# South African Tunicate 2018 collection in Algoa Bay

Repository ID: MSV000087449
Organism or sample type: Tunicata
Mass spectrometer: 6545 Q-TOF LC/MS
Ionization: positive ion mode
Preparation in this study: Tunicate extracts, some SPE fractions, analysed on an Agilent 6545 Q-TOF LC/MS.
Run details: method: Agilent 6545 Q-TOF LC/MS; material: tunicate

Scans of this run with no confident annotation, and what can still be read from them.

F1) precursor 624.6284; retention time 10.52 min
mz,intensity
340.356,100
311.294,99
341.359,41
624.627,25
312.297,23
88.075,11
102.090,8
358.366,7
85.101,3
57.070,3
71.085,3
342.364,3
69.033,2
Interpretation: Likely 2-[2-hydroxyethyl(octadecyl)amino]ethyl octadecanoate, CCCCCCCCCCCCCCCCCCN(CCO)CCOC(=O)CCCCCCCCCCCCCCCCC or a close isomer (C40H81NO3, [M+H]+). (p = 0.71).
Fragment ions: 88.075: C4H10NO+; 311.294: C20H39O2+; 340.356: C22H46NO+; 358.366: C22H48NO2+; 624.627: precursor
Ranked candidates for C40H81NO3 [M+H]+: 2-[2-hydroxyethyl(octadecyl)amino]ethyl octadecanoate, CCCCCCCCCCCCCCCCCCN(CCO)CCOC(=O)CCCCCCCCCCCCCCCCC (0.71); none of these (0.29)

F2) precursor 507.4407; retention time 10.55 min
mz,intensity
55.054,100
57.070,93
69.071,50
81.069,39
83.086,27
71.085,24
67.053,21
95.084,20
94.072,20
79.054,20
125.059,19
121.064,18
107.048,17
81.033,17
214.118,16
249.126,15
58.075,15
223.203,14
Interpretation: Ion formula probably C32H59O4+. A better scan would help confirm this. (p = 0.80).
Fragment ions: 55.054: C4H7+; 57.070: C4H9+; 69.071: C5H9+; 71.085: C5H11+; 79.054: C6H7+; 81.033: C5H5O+; 81.069: C6H9+; 83.086: C6H11+

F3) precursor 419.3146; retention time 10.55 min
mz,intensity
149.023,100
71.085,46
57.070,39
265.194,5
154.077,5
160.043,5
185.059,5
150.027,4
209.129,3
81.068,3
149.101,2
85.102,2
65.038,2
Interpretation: Small ions: 71.085 C5H11+, 57.070 C4H9+. No formula scored well. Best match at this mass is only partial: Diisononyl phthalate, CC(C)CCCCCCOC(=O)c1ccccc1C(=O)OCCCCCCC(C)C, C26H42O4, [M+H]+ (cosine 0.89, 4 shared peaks).

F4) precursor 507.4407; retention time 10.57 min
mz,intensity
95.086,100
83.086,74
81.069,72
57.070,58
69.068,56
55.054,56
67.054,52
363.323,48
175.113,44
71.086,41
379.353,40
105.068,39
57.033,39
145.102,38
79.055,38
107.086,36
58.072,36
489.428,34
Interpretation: Ion formula probably C32H59O4+.
Fragment ions: 55.054: C4H7+; 57.033: C3H5O+; 57.070: C4H9+; 67.054: C5H7+; 71.086: C5H11+; 79.055: C6H7+; 81.069: C6H9+; 83.086: C6H11+; 95.086: C7H11+; 107.086: C8H11+; 145.102: C11H13+; 489.428: C32H57O3+

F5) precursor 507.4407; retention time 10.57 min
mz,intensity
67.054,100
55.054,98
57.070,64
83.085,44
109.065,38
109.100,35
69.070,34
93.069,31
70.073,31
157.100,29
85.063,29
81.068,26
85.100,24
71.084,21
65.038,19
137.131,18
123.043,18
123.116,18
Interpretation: Ion formula probably C32H59O4+. (p = 0.54).
Fragment ions: 55.054: C4H7+; 57.070: C4H9+; 65.038: C5H5+; 67.054: C5H7+; 69.070: C5H9+; 83.085: C6H11+; 93.069: C7H9+; 109.065: C7H9O+; 109.100: C8H13+

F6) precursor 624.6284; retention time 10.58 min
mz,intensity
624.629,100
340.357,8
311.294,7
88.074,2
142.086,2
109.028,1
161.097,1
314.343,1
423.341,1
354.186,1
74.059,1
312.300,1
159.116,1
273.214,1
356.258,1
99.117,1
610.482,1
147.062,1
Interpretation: Ion formula probably C40H82NO3+. (p = 0.84).
Fragment ions: 74.059: C3H8NO+; 99.117: C7H15+; 142.086: C7H12NO2+; 159.116: C12H15+; 311.294: C20H39O2+; 340.357: C22H46NO+; 624.629: precursor
Ranked candidates for C40H81NO3 [M+H]+: 2-[2-hydroxyethyl(octadecyl)amino]ethyl octadecanoate, CCCCCCCCCCCCCCCCCCN(CCO)CCOC(=O)CCCCCCCCCCCCCCCCC (0.17); none of these (0.83)

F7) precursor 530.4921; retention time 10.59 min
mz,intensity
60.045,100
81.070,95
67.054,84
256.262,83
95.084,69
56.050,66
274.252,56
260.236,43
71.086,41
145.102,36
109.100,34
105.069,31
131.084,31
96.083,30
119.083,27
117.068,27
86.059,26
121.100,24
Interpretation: Ion formula probably C35H64NO2+. A better scan would help confirm this. (p = 0.70).
Fragment ions: 56.050: C3H6N+; 60.045: C2H6NO+; 67.054: C5H7+; 71.086: C5H11+; 81.070: C6H9+; 86.059: C4H8NO+; 105.069: C8H9+; 145.102: C11H13+; 256.262: C16H34NO+; 260.236: C18H30N+; 274.252: C19H32N+

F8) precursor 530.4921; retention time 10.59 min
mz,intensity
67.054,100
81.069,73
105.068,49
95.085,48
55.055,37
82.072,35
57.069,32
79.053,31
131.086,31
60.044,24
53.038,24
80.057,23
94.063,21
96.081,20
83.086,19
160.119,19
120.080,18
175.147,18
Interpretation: Ion formula probably C35H64NO2+. A better scan would help confirm this. (p = 0.67).
Fragment ions: 53.038: C4H5+; 55.055: C4H7+; 57.069: C4H9+; 60.044: C2H6NO+; 67.054: C5H7+; 81.069: C6H9+; 83.086: C6H11+; 95.085: C7H11+; 96.081: C6H10N+; 120.080: C8H10N+; 131.086: C10H11+

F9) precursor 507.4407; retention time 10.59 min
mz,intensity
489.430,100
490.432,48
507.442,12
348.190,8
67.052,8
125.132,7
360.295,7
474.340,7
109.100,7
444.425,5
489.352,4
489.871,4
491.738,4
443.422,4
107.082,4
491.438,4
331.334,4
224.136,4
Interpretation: Ion formula probably C32H59O4+. A better scan would help confirm this. (p = 0.80).
Fragment ions: 125.132: C9H17+; 489.430: C32H57O3+; 507.442: precursor

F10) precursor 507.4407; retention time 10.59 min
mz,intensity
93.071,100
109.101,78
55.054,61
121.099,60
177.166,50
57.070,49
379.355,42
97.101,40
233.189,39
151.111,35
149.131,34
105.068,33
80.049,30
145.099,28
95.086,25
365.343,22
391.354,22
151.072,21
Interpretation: Ion formula probably C32H59O4+. (p = 0.81).
Fragment ions: 55.054: C4H7+; 57.070: C4H9+; 93.071: C7H9+; 95.086: C7H11+; 97.101: C7H13+; 109.101: C8H13+; 151.111: C10H15O+; 233.189: C16H25O+; 379.355: C25H47O2+

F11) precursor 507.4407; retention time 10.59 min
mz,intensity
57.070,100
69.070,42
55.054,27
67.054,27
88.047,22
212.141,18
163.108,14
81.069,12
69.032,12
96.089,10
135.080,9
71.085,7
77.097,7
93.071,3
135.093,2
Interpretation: Ion formula probably C32H59O4+. A better scan would help confirm this. (p = 0.80).
Fragment ions: 55.054: C4H7+; 57.070: C4H9+; 67.054: C5H7+; 69.032: C4H5O+; 69.070: C5H9+; 71.085: C5H11+; 81.069: C6H9+; 135.080: C9H11O+

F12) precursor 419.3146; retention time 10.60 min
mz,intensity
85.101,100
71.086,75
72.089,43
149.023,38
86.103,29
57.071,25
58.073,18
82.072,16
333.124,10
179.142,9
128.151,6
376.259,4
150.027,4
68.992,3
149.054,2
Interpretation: Likely formula C26H42O4 ([M+H]+, ion C26H43O4+). A better scan would help confirm this. (p = 0.88).
Fragment ions: 71.086: C5H11+; 85.101: C6H13+; 149.023: C8H5O3+; 179.142: C12H19O+
Ranked candidates for C26H42O4 [M+H]+: Bis(3,5,5-trimethylhexyl) phthalate, CC(CCOC(=O)c1ccccc1C(=O)OCCC(C)CC(C)(C)C)CC(C)(C)C (0.12); Diisononyl phthalate, CC(C)CCCCCCOC(=O)c1ccccc1C(=O)OCCCCCCC(C)C (0.11); CC(C)CCCCCCCOC(=O)c1ccccc1C(=O)OCCCCCC(C)C (0.03); none of these (0.74)

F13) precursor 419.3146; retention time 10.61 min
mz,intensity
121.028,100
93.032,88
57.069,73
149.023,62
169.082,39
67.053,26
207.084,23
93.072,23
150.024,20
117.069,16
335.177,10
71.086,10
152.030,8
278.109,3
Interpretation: Likely formula C26H42O4 ([M+H]+, ion C26H43O4+). Likely class: Benzene and substituted derivatives. A better scan would help confirm this. (p = 0.77).
Fragment ions: 57.069: C4H9+; 71.086: C5H11+; 93.032: C6H5O+; 117.069: C9H9+; 121.028: C7H5O2+; 149.023: C8H5O3+
Ranked candidates for C26H42O4 [M+H]+: Diisononyl phthalate, CC(C)CCCCCCOC(=O)c1ccccc1C(=O)OCCCCCCC(C)C (0.16); CC(C)CCCCCCCCOC(=O)c1ccccc1C(=O)OCCCCC(C)C (0.06); Octyl decyl phthalate, CCCCCCCCCCOC(=O)c1ccccc1C(=O)OCCCCCCCC (0.04); Dinonyl phthalate, CCCCCCCCCOC(=O)c1ccccc1C(=O)OCCCCCCCCC (0.04); bis(4,5-dimethylheptyl) benzene-1,2-dicarboxylate, CCC(C)C(C)CCCOC(=O)c1ccccc1C(=O)OCCCC(C)C(C)CC (0.03); none of these (0.67)

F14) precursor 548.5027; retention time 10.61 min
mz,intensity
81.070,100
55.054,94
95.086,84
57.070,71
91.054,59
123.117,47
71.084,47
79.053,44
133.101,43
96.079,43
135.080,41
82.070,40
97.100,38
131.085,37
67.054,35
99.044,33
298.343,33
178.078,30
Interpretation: Tentatively the lipid Cer 35:3;O2 (C35H65NO3, [M+H]+). A better scan would help confirm this. (p = 0.53).
Fragment ions: 55.054: C4H7+; 57.070: C4H9+; 67.054: C5H7+; 81.070: C6H9+; 91.054: C7H7+; 95.086: C7H11+; 97.100: C7H13+; 99.044: C5H7O2+; 123.117: C9H15+; 131.085: C10H11+; 133.101: C10H13+; 135.080: C9H11O+

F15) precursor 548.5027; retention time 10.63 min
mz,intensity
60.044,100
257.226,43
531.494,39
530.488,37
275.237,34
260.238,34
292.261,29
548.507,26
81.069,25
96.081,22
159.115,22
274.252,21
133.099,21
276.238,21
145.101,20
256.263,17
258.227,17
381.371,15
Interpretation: Ion formula probably C35H66NO3+. A better scan would help confirm this. (p = 0.74).
Fragment ions: 60.044: C2H6NO+; 81.069: C6H9+; 96.081: C6H10N+; 145.101: C11H13+; 256.263: C16H34NO+; 257.226: C19H29+; 260.238: C18H30N+; 274.252: C19H32N+; 275.237: C19H31O+; 381.371: C25H49O2+; 548.507: precursor
